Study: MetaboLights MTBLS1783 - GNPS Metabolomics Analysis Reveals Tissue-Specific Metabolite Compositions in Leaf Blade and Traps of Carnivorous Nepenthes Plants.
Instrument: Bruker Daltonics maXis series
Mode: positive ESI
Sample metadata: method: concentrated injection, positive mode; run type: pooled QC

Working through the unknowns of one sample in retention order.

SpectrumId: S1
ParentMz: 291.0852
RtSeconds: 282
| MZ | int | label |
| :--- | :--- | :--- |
| 68.9971 | 706 | C3HO2+ |
| 77.0378 | 616 | C6H5+ |
| 81.9735 | 526 |  |
| 91.0562 | 629 |  |
| 105.0434 | 681 |  |
| 105.0673 | 514 |  |
| 115.0529 | 796 |  |
| 119.0489 | 1130 | C8H7O+ |
| 123.0431 | 4185 | C7H7O2+ |
| 124.0463 | 462 |  |
| 133.0638 | 988 | C9H9O+ |
| 139.0385 | 10000 | C7H7O3+ |
| 140.0421 | 770 |  |
| 152.0429 | 475 |  |
| 163.0379 | 552 | C9H7O3+ |
| 165.0555 | 2169 |  |
| 177.0522 | 539 |  |
| 207.0685 | 1464 |  |
$$$$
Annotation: Tentatively epicatechin, Oc1cc(O)c2c(c1)OC(c1ccc(O)c(O)c1)C(O)C2 or a related isomer (C15H14O6, [M+H]+). A better scan would help confirm this.
Chance of each structure for C15H14O6 [M+H]+: epicatechin, Oc1cc(O)c2c(c1)OC(c1ccc(O)c(O)c1)C(O)C2, p=0.32; 3`,4,4`,5,7-Pentahydroxyflavan, Oc1cc(O)c2c(c1)OC(c1ccc(O)c(O)c1)CC2O, p=0.06; not listed, p=0.62

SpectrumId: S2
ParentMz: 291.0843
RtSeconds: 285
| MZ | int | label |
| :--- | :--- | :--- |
| 63.9659 | 1338 |  |
| 91.0518 | 741 |  |
| 111.0444 | 720 | C6H7O2+ |
| 119.0504 | 679 |  |
| 123.0429 | 4363 |  |
| 139.0386 | 10000 | C7H7O3+ |
| 140.0413 | 1420 |  |
| 147.0447 | 1255 | C9H7O2+ |
| 161.0584 | 885 |  |
| 163.0382 | 926 | C9H7O3+ |
| 163.0596 | 823 |  |
| 165.0549 | 1029 | C9H9O3+ |
| 179.0355 | 926 |  |
| 189.0520 | 1008 |  |
| 201.0568 | 885 |  |
| 205.0965 | 720 |  |
| 207.0632 | 1934 |  |
| 291.0875 | 638 | C15H15O6+ precursor |
$$$$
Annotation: Tentatively epicatechin, Oc1cc(O)c2c(c1)OC(c1ccc(O)c(O)c1)C(O)C2 or a related isomer (C15H14O6, [M+H]+). A better scan would help confirm this.
Chance of each structure for C15H14O6 [M+H]+: epicatechin, Oc1cc(O)c2c(c1)OC(c1ccc(O)c(O)c1)C(O)C2, p=0.32; 3`,4,4`,5,7-Pentahydroxyflavan, Oc1cc(O)c2c(c1)OC(c1ccc(O)c(O)c1)CC2O, p=0.06; not listed, p=0.62

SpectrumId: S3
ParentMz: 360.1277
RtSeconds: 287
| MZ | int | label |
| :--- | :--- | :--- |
| 85.0277 | 1849 | C4H5O2+ |
| 89.0387 | 1221 | C7H5+ |
| 91.0378 | 664 |  |
| 91.0533 | 736 | C7H7+ |
| 97.0245 | 880 |  |
| 127.0387 | 1274 | C6H7O3+ |
| 135.0448 | 1831 | C8H7O2+ |
| 136.0482 | 1777 |  |
| 140.9744 | 700 |  |
| 145.0275 | 2693 | C9H5O2+ |
| 145.0447 | 898 |  |
| 161.0276 | 826 |  |
| 163.0383 | 10000 | C9H7O3+ |
| 181.0494 | 9263 | C9H9O4+ |
| 182.0508 | 826 |  |
| 235.0998 | 664 |  |
| 258.1383 | 700 |  |
| 287.0867 | 1077 |  |
$$$$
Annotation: Tentatively Caffeic acid 3-glucoside, O=C(O)C=Cc1ccc(O)c(OC2OC(CO)C(O)C(O)C2O)c1 or a related isomer (C15H18O9, [M+NH4]+). A better scan would help confirm this.
Chance of each structure for C15H18O9 [M+NH4]+: Caffeic acid hexoside, O=C(C=Cc1ccc(O)c(O)c1)OC1OC(CO)C(O)C(O)C1O, p=0.26; Glucocaffeic acid, O=C(O)C=Cc1ccc(OC2OC(CO)C(O)C(O)C2O)c(O)c1, p=0.16; Caffeic acid 3-glucoside, O=C(O)C=Cc1ccc(O)c(OC2OC(CO)C(O)C(O)C2O)c1, p=0.15; not listed, p=0.43

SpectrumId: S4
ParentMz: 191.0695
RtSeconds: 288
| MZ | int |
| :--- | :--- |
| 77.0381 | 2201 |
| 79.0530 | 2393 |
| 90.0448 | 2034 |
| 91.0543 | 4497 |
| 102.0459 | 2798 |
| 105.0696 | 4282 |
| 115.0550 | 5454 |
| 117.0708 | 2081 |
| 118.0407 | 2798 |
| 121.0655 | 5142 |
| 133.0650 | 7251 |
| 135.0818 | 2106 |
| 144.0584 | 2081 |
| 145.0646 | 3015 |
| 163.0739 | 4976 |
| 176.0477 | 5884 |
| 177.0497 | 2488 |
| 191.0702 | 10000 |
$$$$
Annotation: Composition C11H11O3+; not identified further.

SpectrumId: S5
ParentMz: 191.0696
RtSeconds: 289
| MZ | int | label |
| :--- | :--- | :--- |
| 77.0396 | 2301 |  |
| 89.0389 | 2490 | C7H5+ |
| 91.0543 | 2856 | C7H7+ |
| 102.0454 | 1947 | C8H6+• |
| 103.0520 | 2313 |  |
| 105.0699 | 3628 | C8H9+ (C3H2O3 lost) |
| 115.0546 | 4741 | C9H7+ (C2H4O3 lost) |
| 121.0644 | 6245 | C8H9O+ (C3H2O2 lost) |
| 133.0643 | 1694 | C9H9O+ (C2H2O2 lost) |
| 135.0790 | 2515 |  |
| 145.0658 | 3313 |  |
| 147.0437 | 1581 | C9H7O2+ (C2H4O lost) |
| 149.0579 | 1492 |  |
| 161.0600 | 3640 | C10H9O2+ (CH2O lost) |
| 163.0737 | 3806 |  |
| 173.0598 | 2035 | C11H9O2+ (H2O lost) |
| 176.0471 | 8066 | C10H8O3+• |
| 191.0696 | 10000 | C11H11O3+ precursor |
$$$$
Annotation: Likely formula C11H10O3 ([M+H]+, ion C11H11O3+).

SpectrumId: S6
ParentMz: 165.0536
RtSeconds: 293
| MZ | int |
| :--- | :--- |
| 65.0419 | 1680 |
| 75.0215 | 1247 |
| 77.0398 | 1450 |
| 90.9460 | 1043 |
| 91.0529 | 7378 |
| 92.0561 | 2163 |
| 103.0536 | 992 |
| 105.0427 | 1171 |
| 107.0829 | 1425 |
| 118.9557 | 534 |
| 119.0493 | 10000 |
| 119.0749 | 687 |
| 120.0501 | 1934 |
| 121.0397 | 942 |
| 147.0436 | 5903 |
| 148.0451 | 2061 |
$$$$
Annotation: Composition C9H9O3+; not identified further. A better scan would help confirm this.

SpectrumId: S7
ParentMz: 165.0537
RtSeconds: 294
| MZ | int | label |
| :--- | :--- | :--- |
| 61.0260 | 589 |  |
| 65.0394 | 1991 | C5H5+ |
| 74.0141 | 526 |  |
| 75.0216 | 892 |  |
| 90.9815 | 1259 |  |
| 91.0551 | 2532 | C7H7+ (C2H2O3 lost) |
| 92.0569 | 955 |  |
| 95.0489 | 446 | C6H7O+ (C3H2O2 lost) |
| 105.0432 | 605 |  |
| 119.0484 | 10000 | C8H7O+ (CH2O2 lost) |
| 120.0514 | 2389 |  |
| 138.0978 | 669 |  |
| 147.0426 | 6992 |  |
| 150.9990 | 350 |  |
$$$$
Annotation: Composition C9H9O3+; not identified further. A better scan would help confirm this.

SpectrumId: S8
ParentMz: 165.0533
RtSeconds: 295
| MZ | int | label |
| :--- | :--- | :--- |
| 65.0409 | 1996 |  |
| 89.0376 | 1277 | C7H5+ (C2H4O3 lost) |
| 91.0542 | 4263 | C7H7+ (C2H2O3 lost) |
| 92.0571 | 899 |  |
| 104.0610 | 1097 | C8H8+• |
| 105.0453 | 756 |  |
| 117.9344 | 629 |  |
| 118.0406 | 756 |  |
| 119.0493 | 7158 | C8H7O+ (CH2O2 lost) |
| 120.0532 | 701 |  |
| 121.0378 | 612 |  |
| 123.0435 | 881 | C7H7O2+ (C2H2O lost) |
| 130.0489 | 450 |  |
| 147.0451 | 10000 |  |
| 147.0789 | 629 |  |
| 148.0478 | 1421 |  |
$$$$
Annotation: Composition C9H9O3+; not identified further. Class: Cinnamic acids and derivatives. A better scan would help confirm this.

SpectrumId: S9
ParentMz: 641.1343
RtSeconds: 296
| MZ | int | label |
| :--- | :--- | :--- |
| 53.0398 | 646 |  |
| 100.9587 | 703 |  |
| 101.0310 | 717 |  |
| 113.0244 | 1578 |  |
| 131.0349 | 531 |  |
| 141.0195 | 631 |  |
| 163.0419 | 488 |  |
| 166.0542 | 516 |  |
| 281.1019 | 516 | C14H17O6+ |
| 303.0498 | 10000 | C15H11O7+ |
| 304.0555 | 1937 |  |
| 397.0723 | 416 |  |
| 465.1038 | 1808 | C21H21O12+ |
| 466.1093 | 1105 | C21H22O12+• |
| 481.0754 | 416 | C24H17O11+ |
| 499.3058 | 588 |  |
| 541.0670 | 373 |  |
| 641.1423 | 1076 |  |
$$$$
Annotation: Likely formula C27H28O18 ([M+H]+, ion C27H29O18+). A better scan would help confirm this.
Chance of each structure for C27H28O18 [M+H]+: Nelumboside, O=C(O)C1OC(Oc2c(-c3ccc(O)c(O)c3)oc3cc(O)cc(O)c3c2=O)C(O)C(O)C1OC1OC(CO)C(O)C(O)C1O, p=0.04; O=C(O)C1OC(Oc2ccc(-c3oc4cc(O)cc(O)c4c(=O)c3OC3OC(C(O)CO)C(O)C3O)cc2O)C(O)C(O)C1O, p=0.03; O=C(O)C1OC(Oc2cc(O)c3c(=O)c(OC4OC(C(O)CO)C(O)C4O)c(-c4ccc(O)c(O)c4)oc3c2)C(O)C(O)C1O, p=0.03; not listed, p=0.90

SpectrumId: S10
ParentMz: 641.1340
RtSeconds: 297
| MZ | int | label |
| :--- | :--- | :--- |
| 83.0183 | 451 |  |
| 85.0277 | 1129 | C4H5O2+ |
| 91.0377 | 508 |  |
| 113.0246 | 451 |  |
| 131.0346 | 417 | C5H7O4+ |
| 303.0493 | 10000 | C15H11O7+ |
| 304.0517 | 2698 |  |
| 305.0545 | 395 |  |
| 305.0755 | 440 |  |
| 315.0485 | 463 | C16H11O7+ |
| 365.4165 | 395 |  |
| 393.0584 | 384 |  |
| 444.0620 | 384 |  |
| 465.1034 | 2393 | C21H21O12+ |
| 466.0563 | 395 |  |
| 466.1086 | 1106 |  |
| 466.2203 | 474 |  |
| 641.1350 | 1896 | C27H29O18+ precursor |
$$$$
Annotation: Tentatively Nelumboside, O=C(O)C1OC(Oc2c(-c3ccc(O)c(O)c3)oc3cc(O)cc(O)c3c2=O)C(O)C(O)C1OC1OC(CO)C(O)C(O)C1O or a related isomer (C27H28O18, [M+H]+).

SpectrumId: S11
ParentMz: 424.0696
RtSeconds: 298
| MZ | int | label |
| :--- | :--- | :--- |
| 81.0702 | 719 | C6H9+ |
| 113.0222 | 1259 |  |
| 153.0188 | 10000 | C7H5O4+ |
| 154.0232 | 850 |  |
| 156.9941 | 1340 |  |
| 166.0041 | 866 |  |
| 192.9987 | 784 | C5H5O8+ |
| 194.0362 | 572 |  |
| 240.0334 | 2075 |  |
| 271.0009 | 735 |  |
| 279.0325 | 735 | C13H11O5S+ |
| 279.0681 | 572 | C14H15O4S+ |
| 289.0195 | 719 |  |
| 307.0347 | 801 |  |
| 309.0359 | 883 |  |
| 312.9744 | 670 |  |
| 317.0117 | 2321 | C15H9O6S+ |
| 318.0147 | 2059 |  |
$$$$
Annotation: Composition C18H18NO9S+; not identified further. A better scan would help confirm this.

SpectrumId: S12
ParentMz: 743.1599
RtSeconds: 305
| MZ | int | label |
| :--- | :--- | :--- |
| 118.8740 | 1169 |  |
| 123.0454 | 3652 |  |
| 124.0445 | 1409 |  |
| 139.0389 | 10000 | C7H7O3+ |
| 163.0403 | 1575 |  |
| 179.0300 | 1504 |  |
| 189.0465 | 1098 |  |
| 255.0617 | 1169 |  |
| 283.0577 | 1384 | C20H11S+ |
| 287.0548 | 2720 | C15H11O6+ |
| 299.0538 | 1742 | C16H11O6+ |
| 301.0698 | 3987 | C16H13O6+ |
| 301.1261 | 1146 | C18H21O2S+ |
| 311.0560 | 2363 | C17H11O6+ |
| 312.0767 | 1146 | C21H12O3+• |
| 439.1003 | 1527 |  |
| 589.1259 | 1360 |  |
| 743.1606 | 1814 | C35H35O16S+ precursor |
$$$$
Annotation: Tentative composition C35H35O16S+. A better scan would help confirm this.

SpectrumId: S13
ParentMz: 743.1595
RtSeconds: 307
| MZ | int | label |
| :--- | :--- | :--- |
| 123.0445 | 2113 | C7H7O2+ |
| 124.0453 | 566 |  |
| 139.0384 | 10000 | C7H7O3+ |
| 140.0414 | 964 |  |
| 153.0169 | 707 |  |
| 163.0388 | 1194 | C9H7O3+ |
| 179.0338 | 1035 | C9H7O4+ |
| 245.0415 | 557 | C17H9S+ |
| 255.0682 | 1361 | C12H15O4S+ |
| 257.0421 | 575 |  |
| 259.0626 | 654 | C11H15O5S+ |
| 283.0610 | 3049 | C16H11O5+ |
| 284.0630 | 972 |  |
| 299.0603 | 1432 | C9H15O11+ |
| 301.0720 | 4050 |  |
| 302.0742 | 2281 |  |
| 421.0977 | 1025 | C16H21O13+ |
| 443.0927 | 690 | C26H19O5S+ |
$$$$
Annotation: Tentative composition C35H35O16S+. A better scan would help confirm this.

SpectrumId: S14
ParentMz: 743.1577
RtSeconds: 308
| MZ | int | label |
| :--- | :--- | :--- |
| 123.0431 | 1061 | C7H7O2+ |
| 124.0471 | 841 |  |
| 139.0388 | 10000 | C7H7O3+ |
| 140.0423 | 1521 |  |
| 151.0378 | 760 |  |
| 153.0178 | 621 | C7H5O4+ |
| 163.0376 | 1432 |  |
| 257.0449 | 651 | C14H9O5+ |
| 283.0622 | 3193 | C13H15O5S+ |
| 284.0629 | 1111 |  |
| 287.0577 | 1532 | C12H15O6S+ |
| 299.0557 | 1201 | C16H11O6+ |
| 301.0673 | 5527 | C20H13OS+ |
| 302.0738 | 1952 |  |
| 421.0915 | 1632 | C23H17O8+ |
| 439.1046 | 841 | C20H23O9S+ |
| 443.0948 | 1371 | C26H19O5S+ |
| 743.1577 | 1401 | C35H35O16S+ precursor |
$$$$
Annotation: Tentative composition C35H35O16S+. A better scan would help confirm this.

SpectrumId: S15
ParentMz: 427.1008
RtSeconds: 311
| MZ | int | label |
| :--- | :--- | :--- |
| 107.0476 | 2876 |  |
| 123.0431 | 10000 | C7H7O2+ |
| 123.0632 | 2264 |  |
| 139.0397 | 9897 | C7H7O3+ |
| 140.0448 | 2341 |  |
| 149.0588 | 1908 | C9H9O2+ |
| 151.0369 | 2137 |  |
| 163.0396 | 3130 | C9H7O3+ |
| 165.0547 | 4377 | C9H9O3+ |
| 173.0564 | 1781 |  |
| 191.0312 | 2520 |  |
| 203.0340 | 2468 | C11H7O4+ |
| 247.0604 | 4631 | C13H11O5+ |
| 275.0548 | 3792 | C14H11O6+ |
| 287.0543 | 6792 | C15H11O6+ |
| 301.0714 | 3511 | C16H13O6+ |
| 302.0734 | 1730 |  |
| 409.0959 | 3281 |  |
$$$$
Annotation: Tentative composition C22H19O9+.
